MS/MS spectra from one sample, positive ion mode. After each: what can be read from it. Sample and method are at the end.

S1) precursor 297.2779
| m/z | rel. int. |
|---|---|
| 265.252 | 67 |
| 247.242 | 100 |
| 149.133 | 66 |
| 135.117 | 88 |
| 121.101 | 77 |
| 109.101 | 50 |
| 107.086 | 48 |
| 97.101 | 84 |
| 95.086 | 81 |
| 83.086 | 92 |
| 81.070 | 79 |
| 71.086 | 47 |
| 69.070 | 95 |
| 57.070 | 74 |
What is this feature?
Tentatively the lipid FA 18:1 methyl ester (C19H36O2, [M+H]+). (p = 0.65). RT = 328 s.
Annotated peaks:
  57.070 = C4H9+
  69.070 = C5H9+
  71.086 = C5H11+
  81.070 = C6H9+
  83.086 = C6H11+
  95.086 = C7H11+
  97.101 = C7H13+
  107.086 = C8H11+ loss of C11H26O2
  109.101 = C8H13+ loss of C11H24O2
  121.101 = C9H13+ loss of C10H24O2
  135.117 = C10H15+ loss of C9H22O2
  149.133 = C11H17+ loss of C8H20O2
  247.242 = C18H31+ loss of CH6O2
  265.252 = C18H33O+ loss of CH4O

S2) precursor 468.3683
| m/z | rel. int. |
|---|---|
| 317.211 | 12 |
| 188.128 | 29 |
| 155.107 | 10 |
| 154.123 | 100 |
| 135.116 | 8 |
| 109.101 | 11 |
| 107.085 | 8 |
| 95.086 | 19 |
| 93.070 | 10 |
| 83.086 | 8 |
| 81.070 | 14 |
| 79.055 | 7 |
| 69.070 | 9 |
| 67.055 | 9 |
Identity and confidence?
Tentative composition C27H50NO5+. A better scan would help confirm this. (p = 0.69). RT = 325 s.
Annotated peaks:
  67.055 = C5H7+
  69.070 = C5H9+
  79.055 = C6H7+
  81.070 = C6H9+
  83.086 = C6H11+
  93.070 = C7H9+
  95.086 = C7H11+
  107.085 = C8H11+
  109.101 = C8H13+
  135.116 = C10H15+
  154.123 = C9H16NO+
  155.107 = C9H15O2+
  188.128 = C9H18NO3+

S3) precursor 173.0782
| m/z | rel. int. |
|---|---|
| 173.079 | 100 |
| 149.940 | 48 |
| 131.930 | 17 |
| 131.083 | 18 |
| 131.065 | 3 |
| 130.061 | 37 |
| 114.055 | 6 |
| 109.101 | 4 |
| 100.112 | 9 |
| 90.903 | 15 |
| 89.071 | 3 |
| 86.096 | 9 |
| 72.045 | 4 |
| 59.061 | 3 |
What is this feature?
Fragments with one fitting formula: 114.055 C5H8NO2+. RT = 327 s

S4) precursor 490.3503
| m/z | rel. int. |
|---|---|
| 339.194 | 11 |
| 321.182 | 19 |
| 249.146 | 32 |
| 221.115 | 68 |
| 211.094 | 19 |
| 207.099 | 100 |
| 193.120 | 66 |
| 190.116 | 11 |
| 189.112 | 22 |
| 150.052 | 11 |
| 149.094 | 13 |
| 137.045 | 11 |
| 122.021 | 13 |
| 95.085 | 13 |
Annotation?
Tentative composition C27H49NNaO5+. (p = 0.57). RT = 325 s.
Annotated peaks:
  95.085 = C7H11+
  122.021 = C4H5NNaO2+
  137.045 = C4H9O5+
  149.094 = C8H14NaO+
  150.052 = C6H9NNaO2+
  189.112 = C9H17O4+
  193.120 = C10H18NaO2+
  207.099 = C10H16NaO3+
  211.094 = C9H16NaO4+
  221.115 = C11H18NaO3+
  249.146 = C13H22NaO3+

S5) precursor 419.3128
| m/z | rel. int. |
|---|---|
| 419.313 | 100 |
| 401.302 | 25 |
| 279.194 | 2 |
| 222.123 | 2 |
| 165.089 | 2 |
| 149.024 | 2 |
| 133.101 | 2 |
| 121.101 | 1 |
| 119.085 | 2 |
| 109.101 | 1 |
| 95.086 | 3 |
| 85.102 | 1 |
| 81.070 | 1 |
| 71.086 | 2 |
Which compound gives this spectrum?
Tentative composition C24H44NaO4+. (p = 0.79). RT = 323 s.
Annotated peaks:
  71.086 = C5H11+
  81.070 = C6H9+
  85.102 = C6H13+
  95.086 = C7H11+
  109.101 = C8H13+
  119.085 = C9H11+
  121.101 = C9H13+
  133.101 = C10H13+
  165.089 = C8H14NaO2+
  401.302 = C24H42NaO3+ loss of H2O
  419.313 = precursor

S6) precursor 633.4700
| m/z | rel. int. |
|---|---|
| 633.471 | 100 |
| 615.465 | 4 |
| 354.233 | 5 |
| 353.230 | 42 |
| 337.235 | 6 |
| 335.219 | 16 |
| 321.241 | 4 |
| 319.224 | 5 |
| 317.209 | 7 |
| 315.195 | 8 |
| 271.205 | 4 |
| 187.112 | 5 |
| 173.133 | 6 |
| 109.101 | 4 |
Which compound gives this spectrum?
Fragments with one fitting formula: 173.133 C13H17+, 109.101 C8H13+. RT = 325 s

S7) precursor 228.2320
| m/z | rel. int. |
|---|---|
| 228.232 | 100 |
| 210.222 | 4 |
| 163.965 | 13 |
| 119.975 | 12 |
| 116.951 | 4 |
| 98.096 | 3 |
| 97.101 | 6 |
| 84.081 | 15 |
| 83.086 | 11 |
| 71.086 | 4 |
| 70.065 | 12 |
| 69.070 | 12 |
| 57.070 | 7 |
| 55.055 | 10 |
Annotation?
Ion C14H30NO+, likely [M+H]+ of C14H29NO; structure open. (p = 0.89). RT = 322 s.
Annotated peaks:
  55.055 = C4H7+ loss of C10H23NO
  57.070 = C4H9+ loss of C10H21NO
  69.070 = C5H9+ loss of C9H21NO
  70.065 = C4H8N+ loss of C10H22O
  71.086 = C5H11+ loss of C9H19NO
  83.086 = C6H11+ loss of C8H19NO
  84.081 = C5H10N+ loss of C9H20O
  97.101 = C7H13+ loss of C7H17NO
  98.096 = C6H12N+ loss of C8H18O
  210.222 = C14H28N+ loss of H2O
  228.232 = precursor

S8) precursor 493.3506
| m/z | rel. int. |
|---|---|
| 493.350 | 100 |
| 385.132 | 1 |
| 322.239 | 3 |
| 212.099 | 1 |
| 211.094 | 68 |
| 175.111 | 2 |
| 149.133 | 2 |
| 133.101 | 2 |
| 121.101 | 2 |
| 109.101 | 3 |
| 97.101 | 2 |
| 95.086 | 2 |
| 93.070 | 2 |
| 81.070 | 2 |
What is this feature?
Ion C27H50NaO6+, likely [M+Na]+ of C27H50O6; structure open. (p = 0.77). RT = 326 s.
Annotated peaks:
  109.101 = C8H13+
  211.094 = C9H16NaO4+
  493.350 = precursor
Possible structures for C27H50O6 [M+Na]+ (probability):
  12-(8-carboxyoctanoyloxy)octadecanoic acid, CCCCCCC(CCCCCCCCCCC(=O)O)OC(=O)CCCCCCCC(=O)O (27%)
  none of these (73%)

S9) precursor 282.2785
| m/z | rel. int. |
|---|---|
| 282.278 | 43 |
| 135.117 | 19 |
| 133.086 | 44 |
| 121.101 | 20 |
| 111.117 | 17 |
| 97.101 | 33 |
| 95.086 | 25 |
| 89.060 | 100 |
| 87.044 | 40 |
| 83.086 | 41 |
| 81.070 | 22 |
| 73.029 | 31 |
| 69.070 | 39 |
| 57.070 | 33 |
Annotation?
Ion formula C18H36NO+; adduct and structure open. Likely class: Fatty Acyls. (p = 1.00). RT = 322 s.
Annotated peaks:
  57.070 = C4H9+
  69.070 = C5H9+
  81.070 = C6H9+
  83.086 = C6H11+ loss of C12H25NO
  95.086 = C7H11+ loss of C11H25NO
  97.101 = C7H13+ loss of C11H23NO
  111.117 = C8H15+ loss of C10H21NO
  121.101 = C9H13+ loss of C9H23NO
  135.117 = C10H15+ loss of C8H21NO
  282.278 = precursor

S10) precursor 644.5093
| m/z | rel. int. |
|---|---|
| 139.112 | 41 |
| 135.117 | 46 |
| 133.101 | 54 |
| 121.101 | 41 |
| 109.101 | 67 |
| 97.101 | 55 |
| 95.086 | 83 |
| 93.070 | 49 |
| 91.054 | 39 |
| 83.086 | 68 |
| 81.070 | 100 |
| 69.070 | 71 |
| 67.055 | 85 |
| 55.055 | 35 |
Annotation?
Ion C36H70NO8+, likely [M+NH4]+ of C36H66O8; structure open. Likely class: Fatty Acyls. (p = 0.90). RT = 323 s.
Annotated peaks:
  55.055 = C4H7+
  67.055 = C5H7+
  69.070 = C5H9+
  81.070 = C6H9+
  83.086 = C6H11+
  91.054 = C7H7+
  93.070 = C7H9+
  95.086 = C7H11+
  97.101 = C7H13+
  109.101 = C8H13+
  121.101 = C9H13+
  133.101 = C10H13+
  135.117 = C10H15+
  139.112 = C9H15O+

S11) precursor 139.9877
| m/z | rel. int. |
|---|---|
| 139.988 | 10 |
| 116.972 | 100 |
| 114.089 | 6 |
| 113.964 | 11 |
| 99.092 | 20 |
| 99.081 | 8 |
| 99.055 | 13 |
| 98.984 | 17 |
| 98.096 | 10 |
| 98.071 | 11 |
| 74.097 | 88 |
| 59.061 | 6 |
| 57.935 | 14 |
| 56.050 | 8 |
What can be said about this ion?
Reads as inorganic or metal-containing ion. A better scan would help confirm this. (p = 0.78). RT = 326 s

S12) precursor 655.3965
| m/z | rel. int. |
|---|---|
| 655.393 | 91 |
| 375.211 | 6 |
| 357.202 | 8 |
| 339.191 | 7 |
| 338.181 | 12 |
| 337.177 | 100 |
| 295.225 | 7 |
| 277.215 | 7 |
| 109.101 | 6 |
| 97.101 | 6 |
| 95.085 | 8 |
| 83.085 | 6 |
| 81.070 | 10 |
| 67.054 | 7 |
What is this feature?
Tentative composition C40H56NaO6+. (p = 0.57). RT = 325 s.
Annotated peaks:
  67.054 = C5H7+
  81.070 = C6H9+
  83.085 = C6H11+
  95.085 = C7H11+
  97.101 = C7H13+
  109.101 = C8H13+
  337.177 = C20H26NaO3+
  339.191 = C20H28NaO3+
  357.202 = C20H30NaO4+
  655.393 = precursor

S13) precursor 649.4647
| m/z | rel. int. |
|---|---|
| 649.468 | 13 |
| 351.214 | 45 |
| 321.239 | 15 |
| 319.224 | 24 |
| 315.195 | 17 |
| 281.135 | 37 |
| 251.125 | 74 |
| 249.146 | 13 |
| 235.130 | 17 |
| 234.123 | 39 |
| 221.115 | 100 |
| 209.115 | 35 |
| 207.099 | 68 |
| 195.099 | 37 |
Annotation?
Tentative formulas, best first: C36H66NaO8+ 0.39. RT = 324 s

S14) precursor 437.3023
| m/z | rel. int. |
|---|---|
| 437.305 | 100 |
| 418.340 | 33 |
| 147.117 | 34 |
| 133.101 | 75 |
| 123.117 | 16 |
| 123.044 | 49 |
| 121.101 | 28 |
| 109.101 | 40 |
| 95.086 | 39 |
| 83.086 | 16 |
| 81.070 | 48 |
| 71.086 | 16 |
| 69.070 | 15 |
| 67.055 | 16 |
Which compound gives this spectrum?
Tentative composition C29H41O3+. A better scan would help confirm this. (p = 0.67). RT = 327 s.
Annotated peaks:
  67.055 = C5H7+
  69.070 = C5H9+
  71.086 = C5H11+
  81.070 = C6H9+
  83.086 = C6H11+
  95.086 = C7H11+
  109.101 = C8H13+
  121.101 = C9H13+
  123.044 = C7H7O2+
  123.117 = C9H15+
  133.101 = C10H13+
  147.117 = C11H15+
  437.305 = precursor

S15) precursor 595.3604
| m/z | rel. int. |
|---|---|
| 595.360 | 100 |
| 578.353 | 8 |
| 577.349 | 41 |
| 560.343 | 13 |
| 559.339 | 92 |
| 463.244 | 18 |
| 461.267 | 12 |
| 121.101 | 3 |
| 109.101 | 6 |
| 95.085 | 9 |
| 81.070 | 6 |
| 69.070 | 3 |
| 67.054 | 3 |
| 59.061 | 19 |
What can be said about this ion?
Tentative composition C34H52NaO7+. (p = 0.80). RT = 324 s.
Annotated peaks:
  81.070 = C6H9+
  95.085 = C7H11+
  109.101 = C8H13+
  461.267 = C28H38NaO4+ loss of C6H14O3
  463.244 = C27H36NaO5+ loss of C7H16O2
  577.349 = C34H50NaO6+ loss of H2O
  595.360 = precursor

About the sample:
Source given for the study: environmental samples
Acquired on: Q Exactive
Preparation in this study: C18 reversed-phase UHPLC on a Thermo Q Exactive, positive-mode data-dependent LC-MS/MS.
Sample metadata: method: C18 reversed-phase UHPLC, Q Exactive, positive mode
Dataset: EMP 500 Metabolomics
Tags: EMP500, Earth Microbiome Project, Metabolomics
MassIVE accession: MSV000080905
